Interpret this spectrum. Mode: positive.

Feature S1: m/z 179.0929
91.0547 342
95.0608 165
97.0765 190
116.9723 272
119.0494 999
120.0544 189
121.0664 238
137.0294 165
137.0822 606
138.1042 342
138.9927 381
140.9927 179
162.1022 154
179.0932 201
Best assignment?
Best ion formula, uncertain: C8H11N4O+. A better scan would help confirm this. Observed at 465 s.

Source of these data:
Mass spectrometer: Orbitrap (Q-Exactive)
Study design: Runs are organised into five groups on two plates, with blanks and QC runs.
Run details: run type: blank
